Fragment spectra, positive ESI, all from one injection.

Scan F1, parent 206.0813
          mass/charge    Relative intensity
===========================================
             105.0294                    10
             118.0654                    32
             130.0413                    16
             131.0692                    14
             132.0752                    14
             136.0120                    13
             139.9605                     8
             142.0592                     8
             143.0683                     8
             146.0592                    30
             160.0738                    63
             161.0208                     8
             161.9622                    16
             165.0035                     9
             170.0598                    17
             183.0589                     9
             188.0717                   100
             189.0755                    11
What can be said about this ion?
Neutral losses: H2O to 188.0717, 2 H2O to 170.0598, C2H4O2 to 146.0592. Small ions: 118.0654 C8H8N+. Formula: undetermined. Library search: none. Observed at 2.6 min.

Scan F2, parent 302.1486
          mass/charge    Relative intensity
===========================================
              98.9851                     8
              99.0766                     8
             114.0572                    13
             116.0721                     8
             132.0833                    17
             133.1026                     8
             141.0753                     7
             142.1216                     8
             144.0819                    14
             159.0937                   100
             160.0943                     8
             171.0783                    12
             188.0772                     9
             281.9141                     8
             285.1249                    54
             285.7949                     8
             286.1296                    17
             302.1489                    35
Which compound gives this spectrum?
Fragments: 285.1249 C16H17N2O3+, 144.0819 C10H10N+, 142.1216 C8H16NO+. Tentative composition C16H20N3O3+. Observed at 2.3 min.

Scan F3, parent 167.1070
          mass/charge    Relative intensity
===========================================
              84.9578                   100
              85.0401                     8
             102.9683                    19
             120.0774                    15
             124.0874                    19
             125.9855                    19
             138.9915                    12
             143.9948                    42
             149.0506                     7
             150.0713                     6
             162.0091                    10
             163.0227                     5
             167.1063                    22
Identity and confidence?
Tentative composition C10H15O2+. Some main peaks are unassigned, so the spectrum may be mixed. Observed at 2.5 min.

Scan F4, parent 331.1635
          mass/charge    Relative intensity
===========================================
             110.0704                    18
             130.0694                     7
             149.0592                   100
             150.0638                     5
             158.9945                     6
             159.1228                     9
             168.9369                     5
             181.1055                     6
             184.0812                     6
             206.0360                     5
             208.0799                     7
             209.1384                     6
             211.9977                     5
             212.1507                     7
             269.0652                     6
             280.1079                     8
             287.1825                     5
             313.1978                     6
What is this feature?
C18H23N2O4+; most likely C18H22N2O4 as [M+H]+. No structure assigned. A better scan would help confirm this. Observed at 2.3 min.

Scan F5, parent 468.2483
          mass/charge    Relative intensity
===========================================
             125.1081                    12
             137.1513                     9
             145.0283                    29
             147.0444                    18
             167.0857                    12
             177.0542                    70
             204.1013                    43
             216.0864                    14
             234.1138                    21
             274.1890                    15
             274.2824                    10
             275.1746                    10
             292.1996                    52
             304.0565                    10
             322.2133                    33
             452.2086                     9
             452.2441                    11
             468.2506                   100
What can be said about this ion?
Assigned ions: 322.2133 C17H28N3O3+, 234.1138 C13H16NO3+, 204.1013 C12H14NO2+, 177.0542 C10H9O3+, 147.0444 C9H7O2+, 145.0283 C9H5O2+. [M+H]+ of C26H33N3O5; a weak lead is COc1cc(C=CC(=O)NCCCNCCCCNC(=O)C=Cc2ccc(O)cc2)ccc1O or something close to it. Observed at 2.8 min.
Chance of each structure for C26H33N3O5 [M+H]+: COc1cc(C=CC(=O)NCCCCNCCCNC(=O)C=Cc2ccc(O)cc2)ccc1O: 9% | COc1cc(C=CC(=O)N(CCCCN)CCCNC(=O)C=Cc2ccc(O)cc2)ccc1O: 8% | COc1cc(C=CC(=O)N(CCCN)CCCCNC(=O)C=Cc2ccc(O)cc2)ccc1O: 6% | COc1cc(C=CC(=O)NCCCNCCCCNC(=O)C=Cc2ccc(O)cc2)ccc1O: 5% | not listed: 72%

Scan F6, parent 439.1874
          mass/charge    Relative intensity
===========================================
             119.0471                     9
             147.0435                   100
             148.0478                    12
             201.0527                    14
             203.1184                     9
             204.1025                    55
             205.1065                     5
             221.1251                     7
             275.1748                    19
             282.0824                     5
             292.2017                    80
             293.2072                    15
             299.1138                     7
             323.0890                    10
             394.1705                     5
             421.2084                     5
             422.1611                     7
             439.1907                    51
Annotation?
Tentative composition C24H27N2O6+. A better scan would help confirm this. Observed at 2.7 min.

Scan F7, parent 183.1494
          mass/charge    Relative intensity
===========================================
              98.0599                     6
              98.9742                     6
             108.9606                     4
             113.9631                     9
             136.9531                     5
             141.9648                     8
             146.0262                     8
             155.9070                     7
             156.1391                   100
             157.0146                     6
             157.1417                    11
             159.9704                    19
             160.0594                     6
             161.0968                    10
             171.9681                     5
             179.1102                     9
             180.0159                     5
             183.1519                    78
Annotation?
Neutral losses: HCN to 156.1391. Small ions: 156.1391 C9H18NO+. Formula: undetermined. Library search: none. Observed at 3.0 min.

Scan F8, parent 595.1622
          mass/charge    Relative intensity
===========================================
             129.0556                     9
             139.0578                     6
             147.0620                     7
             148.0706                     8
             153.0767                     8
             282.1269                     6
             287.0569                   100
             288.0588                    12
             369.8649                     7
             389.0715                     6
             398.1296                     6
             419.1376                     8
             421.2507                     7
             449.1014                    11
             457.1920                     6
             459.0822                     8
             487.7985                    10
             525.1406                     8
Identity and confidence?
Neutral losses: C6H10O4 to 449.1014. Main product ions: 287.0569 C15H11O6+, 129.0556 C6H9O3+. Tentative composition C27H31O15+. Observed at 2.8 min.

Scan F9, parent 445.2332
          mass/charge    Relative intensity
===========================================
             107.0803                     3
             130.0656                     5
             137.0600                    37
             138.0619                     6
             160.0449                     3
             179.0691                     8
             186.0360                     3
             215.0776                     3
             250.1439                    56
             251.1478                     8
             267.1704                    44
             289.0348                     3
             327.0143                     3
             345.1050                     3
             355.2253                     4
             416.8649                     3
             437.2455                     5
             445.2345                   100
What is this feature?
Main product ions: 267.1704 C14H23N2O3+, 250.1439 C14H20NO3+, 137.0600 C8H9O2+. [M+H]+ of C24H32N2O6; best candidate, uncertain: JBIR-94, COc1cc(CCC(=O)NCCCCNC(=O)CCc2ccc(O)c(OC)c2)ccc1O. Likely class: Phenols. Observed at 3.1 min.
Chance of each structure for C24H32N2O6 [M+H]+: JBIR-94, COc1cc(CCC(=O)NCCCCNC(=O)CCc2ccc(O)c(OC)c2)ccc1O: 56% | COc1ccc(CCC(=O)NCCCCNC(=O)CCc2ccc(OC)c(O)c2)cc1O (in silico): 3% | not listed: 41%

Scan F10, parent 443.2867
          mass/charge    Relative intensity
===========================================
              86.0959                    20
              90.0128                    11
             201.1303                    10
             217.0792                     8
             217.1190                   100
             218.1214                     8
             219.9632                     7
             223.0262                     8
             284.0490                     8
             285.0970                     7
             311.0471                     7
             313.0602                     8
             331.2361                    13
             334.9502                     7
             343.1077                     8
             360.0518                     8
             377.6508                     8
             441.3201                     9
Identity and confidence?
Fragments: 217.1190 C9H17N2O4+, 86.0959 C5H12N+. Tentative composition C21H39N4O6+. Observed at 2.1 min.
Chance of each structure for C21H38N4O6 [M+H]+: CCC(C)C(N)C(=O)NC(C(=O)N1CCCC1C(=O)NC(C(=O)O)C(C)O)C(C)CC (in silico): 6% | CCC(C)C(NC(=O)C(N)CC(C)C)C(=O)N1CCCC1C(=O)NC(C(=O)O)C(C)O (in silico): 4% | not listed: 90%

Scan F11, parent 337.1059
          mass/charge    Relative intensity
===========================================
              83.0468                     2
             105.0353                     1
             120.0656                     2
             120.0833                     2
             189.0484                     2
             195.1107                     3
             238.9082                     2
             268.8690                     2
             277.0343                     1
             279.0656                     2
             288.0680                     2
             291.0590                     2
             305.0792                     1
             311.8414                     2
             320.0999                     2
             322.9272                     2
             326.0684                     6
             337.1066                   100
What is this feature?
Neutral losses: CH4O to 305.0792. Small ions: 120.0656 C4H10NO3+. Formula: undetermined. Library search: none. Observed at 2.8 min.

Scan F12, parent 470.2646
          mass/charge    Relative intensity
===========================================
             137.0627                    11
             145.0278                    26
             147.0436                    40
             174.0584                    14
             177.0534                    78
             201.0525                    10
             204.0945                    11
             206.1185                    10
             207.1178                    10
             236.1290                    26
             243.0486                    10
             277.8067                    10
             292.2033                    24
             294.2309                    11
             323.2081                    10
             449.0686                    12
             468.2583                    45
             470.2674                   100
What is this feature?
Tentative composition C26H36N3O5+. A better scan would help confirm this. Observed at 2.7 min.

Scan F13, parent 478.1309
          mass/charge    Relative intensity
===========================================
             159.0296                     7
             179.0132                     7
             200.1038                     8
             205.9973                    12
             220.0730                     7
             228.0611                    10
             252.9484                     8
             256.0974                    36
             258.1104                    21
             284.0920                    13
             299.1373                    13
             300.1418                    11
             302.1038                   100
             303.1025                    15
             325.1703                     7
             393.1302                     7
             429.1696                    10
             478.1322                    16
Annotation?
Tentative composition C22H24NO11+. A better scan would help confirm this. Observed at 3.0 min.

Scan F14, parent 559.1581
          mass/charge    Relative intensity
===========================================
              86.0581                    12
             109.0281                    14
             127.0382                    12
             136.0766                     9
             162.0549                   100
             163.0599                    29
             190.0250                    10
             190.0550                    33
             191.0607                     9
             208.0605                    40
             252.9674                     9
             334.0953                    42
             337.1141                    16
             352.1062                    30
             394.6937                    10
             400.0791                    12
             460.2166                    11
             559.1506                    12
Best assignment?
Small ions: 136.0766 C8H10NO+. Formula: undetermined. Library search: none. Observed at 2.8 min.

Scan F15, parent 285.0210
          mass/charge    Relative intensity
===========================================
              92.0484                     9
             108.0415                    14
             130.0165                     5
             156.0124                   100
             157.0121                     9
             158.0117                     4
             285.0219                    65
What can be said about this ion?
[M+H]+ of C10H9ClN4O2S; best candidate, uncertain: Sulfachloropyridazine, Nc1ccc(S(=O)(=O)Nc2ccc(Cl)nn2)cc1. A better scan would help confirm this. Observed at 2.5 min.
Chance of each structure for C10H9ClN4O2S [M+H]+: Sulfachloropyridazine, Nc1ccc(S(=O)(=O)Nc2ccc(Cl)nn2)cc1: 54% | Sulfaclozine, Nc1ccc(S(=O)(=O)Nc2cncc(Cl)n2)cc1: 33% | sulfachlorpyrazine, Nc1ccc(S(=O)(=O)Nc2cnc(Cl)cn2)cc1: 3% | not listed: 10%

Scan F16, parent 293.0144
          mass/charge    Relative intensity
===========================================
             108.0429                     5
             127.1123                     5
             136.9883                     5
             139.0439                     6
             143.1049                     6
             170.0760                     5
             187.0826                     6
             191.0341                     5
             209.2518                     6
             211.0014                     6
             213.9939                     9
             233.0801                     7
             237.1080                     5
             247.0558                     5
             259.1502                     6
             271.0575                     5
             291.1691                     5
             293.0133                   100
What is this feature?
Tentative composition C9H10N4NaO2S2+. A better scan would help confirm this. Observed at 2.2 min.

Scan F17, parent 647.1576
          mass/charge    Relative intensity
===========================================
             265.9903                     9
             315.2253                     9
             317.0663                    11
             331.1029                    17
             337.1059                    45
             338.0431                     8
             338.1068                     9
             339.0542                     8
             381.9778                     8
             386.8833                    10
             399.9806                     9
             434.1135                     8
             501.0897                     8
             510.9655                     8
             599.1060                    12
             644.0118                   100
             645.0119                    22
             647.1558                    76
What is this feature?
C28H32NaO16+; most likely C28H32O16 as [M+Na]+. No structure assigned. Observed at 2.9 min.

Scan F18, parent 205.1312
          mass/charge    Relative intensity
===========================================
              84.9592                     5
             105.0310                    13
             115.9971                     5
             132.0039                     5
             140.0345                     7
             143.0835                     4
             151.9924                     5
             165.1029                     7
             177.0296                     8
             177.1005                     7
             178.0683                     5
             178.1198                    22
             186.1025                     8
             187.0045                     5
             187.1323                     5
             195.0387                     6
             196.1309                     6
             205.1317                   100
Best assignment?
Neutral losses: HCN to 178.1198, C2H4 to 177.1005. The ion is C10H18N2NaO+. A better scan would help confirm this. Observed at 3.0 min.

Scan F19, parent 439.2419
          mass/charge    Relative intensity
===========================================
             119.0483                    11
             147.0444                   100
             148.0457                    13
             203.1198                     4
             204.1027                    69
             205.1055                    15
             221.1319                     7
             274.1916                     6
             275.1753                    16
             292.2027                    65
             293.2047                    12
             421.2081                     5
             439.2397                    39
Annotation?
[M+H]+ of C25H31N3O4; a weak lead is Dicoumaroyl Spermidine, O=C(C=Cc1ccc(O)cc1)NCCCCNCCCNC(=O)C=Cc1ccc(O)cc1 or something close to it. The selected precursor is its M+1 isotope peak. Observed at 2.8 min.

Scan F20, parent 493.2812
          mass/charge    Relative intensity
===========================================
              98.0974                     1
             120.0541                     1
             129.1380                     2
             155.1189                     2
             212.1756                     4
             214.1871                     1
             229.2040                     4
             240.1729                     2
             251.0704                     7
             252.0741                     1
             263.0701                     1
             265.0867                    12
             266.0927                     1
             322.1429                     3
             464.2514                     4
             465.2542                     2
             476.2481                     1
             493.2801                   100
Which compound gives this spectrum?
Fragment formulas: 265.0867 C17H13O3+, 251.0704 C16H11O3+. [M+H]+ of C28H36N4O4; a weak lead is O=C1CC2NCCCNCCCCN(CCCN1)C(=O)C1c3c(cccc32)OC1c1ccc(O)cc1 or something close to it. Observed at 2.4 min.
Chance of each structure for C28H36N4O4 [M+H]+: O=C1C2c3cc(ccc3OC2c2ccc(O)cc2)C2CC(O)=NCCCN1CCCCNCCCN2: 27% | O=C1CC2NCCCNCCCCN(CCCN1)C(=O)C=Cc1ccc(O)c(c1)Oc1ccc2cc1: 15% | O=C1CC2NCCCNCCCCN(CCCN1)C(=O)C1c3c(cccc32)OC1c1ccc(O)cc1: 14% | not listed: 44%

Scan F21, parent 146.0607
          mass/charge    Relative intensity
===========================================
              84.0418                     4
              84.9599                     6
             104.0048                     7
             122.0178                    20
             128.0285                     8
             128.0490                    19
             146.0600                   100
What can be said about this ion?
Neutral losses: H2O to 128.0490. The ion is C9H8NO+. A better scan would help confirm this. Observed at 2.1 min.

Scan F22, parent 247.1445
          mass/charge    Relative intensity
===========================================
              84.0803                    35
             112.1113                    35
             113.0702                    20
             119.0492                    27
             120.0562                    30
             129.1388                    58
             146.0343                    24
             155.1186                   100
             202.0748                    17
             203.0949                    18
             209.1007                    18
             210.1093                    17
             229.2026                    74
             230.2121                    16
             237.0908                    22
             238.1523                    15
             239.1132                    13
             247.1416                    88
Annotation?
Small ions: 112.1113 C7H14N+, 84.0803 C5H10N+. Formula: undetermined. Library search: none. Observed at 2.5 min.

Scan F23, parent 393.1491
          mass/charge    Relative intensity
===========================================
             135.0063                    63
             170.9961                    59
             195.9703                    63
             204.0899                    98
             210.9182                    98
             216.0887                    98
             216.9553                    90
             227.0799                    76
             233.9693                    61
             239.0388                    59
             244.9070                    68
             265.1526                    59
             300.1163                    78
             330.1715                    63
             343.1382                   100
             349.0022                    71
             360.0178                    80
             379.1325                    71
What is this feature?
Tentative composition C16H21N6O6+. A better scan would help confirm this. Observed at 2.3 min.

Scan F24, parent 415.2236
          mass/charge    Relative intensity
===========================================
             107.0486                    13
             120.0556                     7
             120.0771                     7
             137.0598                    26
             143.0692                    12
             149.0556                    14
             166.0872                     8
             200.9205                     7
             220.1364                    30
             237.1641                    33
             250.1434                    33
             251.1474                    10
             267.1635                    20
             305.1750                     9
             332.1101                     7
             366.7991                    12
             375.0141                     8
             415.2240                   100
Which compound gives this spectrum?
Tentative composition C23H31N2O5+. A better scan would help confirm this. Observed at 3.0 min.

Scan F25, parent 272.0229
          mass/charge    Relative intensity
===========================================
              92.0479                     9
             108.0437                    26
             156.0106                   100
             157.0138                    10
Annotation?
Formula candidates: C10H10NO6S+ (77% of fragment height). Top candidate: [M+H]+ of C10H9NO6S. Assuming C10H10NO6S+: fragment formulas: 156.0106 C6H6NO2S+, 108.0437 C6H6NO+. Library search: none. Observed at 2.2 min.

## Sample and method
Species: Homo sapiens
Mass spectrometer: impact
Study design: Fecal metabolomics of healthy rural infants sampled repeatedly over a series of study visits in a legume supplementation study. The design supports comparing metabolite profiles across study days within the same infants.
This injection: material: feces; method: C18 reverse phase, ESI positive, Maxis Impact HD; extract: ethanol-water (9:1); clinical group: healthy; time: day 6
Study: Malawi Legume Study
Repository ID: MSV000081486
